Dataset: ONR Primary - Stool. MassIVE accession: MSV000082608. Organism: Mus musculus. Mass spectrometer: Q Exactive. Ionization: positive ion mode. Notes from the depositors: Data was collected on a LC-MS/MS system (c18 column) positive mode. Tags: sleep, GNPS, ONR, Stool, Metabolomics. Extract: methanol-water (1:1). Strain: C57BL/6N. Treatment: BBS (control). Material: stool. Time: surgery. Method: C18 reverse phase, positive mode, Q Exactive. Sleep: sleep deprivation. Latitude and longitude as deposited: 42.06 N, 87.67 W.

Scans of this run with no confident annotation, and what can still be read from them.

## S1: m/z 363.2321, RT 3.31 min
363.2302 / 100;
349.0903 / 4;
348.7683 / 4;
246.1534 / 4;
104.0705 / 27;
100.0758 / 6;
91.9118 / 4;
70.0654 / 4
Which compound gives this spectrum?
Fragments with one fitting formula: 104.0705 C4H10NO2+, 100.0758 C5H10NO+, 70.0654 C4H8N+. Formula: undetermined. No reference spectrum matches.

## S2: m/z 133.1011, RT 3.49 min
133.1010 / 100 C10H13+ (precursor);
131.0853 / 10;
106.0732 / 6;
105.0700 / 95 C8H9+ (loss of C2H4);
92.9010 / 7;
91.0540 / 51 C7H7+ (loss of C3H6);
90.9472 / 5;
87.0263 / 35;
86.0963 / 7;
79.0548 / 5 C6H7+ (loss of C4H6);
74.0238 / 7;
61.0110 / 14
What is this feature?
Composition C10H13+; not identified further. This scan alone may not settle the call.

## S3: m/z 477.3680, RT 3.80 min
477.3680 / 100 C28H49N2O4+ (precursor);
459.3596 / 15;
442.3315 / 10 C28H44NO3+ (loss of H2O + NH3);
213.8200 / 8;
194.8528 / 6;
184.0732 / 9 C9H12O4+•;
128.0830 / 6;
119.8648 / 6;
72.0810 / 39 C4H10N+;
65.0702 / 7
What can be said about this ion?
Best ion formula, uncertain: C28H49N2O4+.
Structure candidates for C28H48N2O4 [M+H]+, most likely first: CC(C)C(NC(=O)CCC(C)C1CCC2C3C(O)CC4CNCCC4(C)C3CCC12C)C(=O)O, p=7%; CC(CCC(=O)NCCCCN)C1CCC2C3C(O)CC4CC(=O)CCC4(C)C3CC(O)C12C (in silico), p=7%; CC(CCC(=O)NCCCCN)C1CCC2C3C(=O)CC4CC(O)CCC4(C)C3CC(O)C12C (in silico), p=3%; none of these, p=83%
